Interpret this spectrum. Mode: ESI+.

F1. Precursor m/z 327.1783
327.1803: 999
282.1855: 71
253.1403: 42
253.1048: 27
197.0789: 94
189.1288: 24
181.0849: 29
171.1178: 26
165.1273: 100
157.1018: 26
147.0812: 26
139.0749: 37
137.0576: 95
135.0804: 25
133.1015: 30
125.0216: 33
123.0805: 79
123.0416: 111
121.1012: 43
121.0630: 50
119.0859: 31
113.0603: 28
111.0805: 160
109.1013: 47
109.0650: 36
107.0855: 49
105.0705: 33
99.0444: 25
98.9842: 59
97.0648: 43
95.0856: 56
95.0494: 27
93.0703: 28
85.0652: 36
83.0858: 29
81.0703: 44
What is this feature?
Small ions: 165.1273 C11H17O+, 135.0804 C9H11O+, 133.1015 C10H13+, 121.1012 C9H13+, 119.0859 C9H11+, 111.0805 C7H11O+, 109.1013 C8H13+, 109.0650 C7H9O+, 107.0855 C8H11+, 99.0444 C5H7O2+, 97.0648 C6H9O+, 95.0856 C7H11+, 95.0494 C6H7O+, 93.0703 C7H9+, 85.0652 C5H9O+, 83.0858 C6H11+, 81.0703 C6H9+. Formula: undetermined. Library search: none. Observed at 572 s.

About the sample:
Source given for the study: environmental samples
Instrument: Q Exactive
Study design: Marine dissolved organic matter was extracted from seawater at Ocean Station Papa during the EXPORTS 2018 cruise. Dark bioassay incubations were sampled at initial and stationary phases to track changes in organic matter composition and bacterioplankton. The design compares initial and final time points within incubation experiments.
Sample: time: initial; extract: PPL solid-phase extraction, methanol eluate; setting: dark incubation experiment; material: seawater dissolved organic matter extract
Project: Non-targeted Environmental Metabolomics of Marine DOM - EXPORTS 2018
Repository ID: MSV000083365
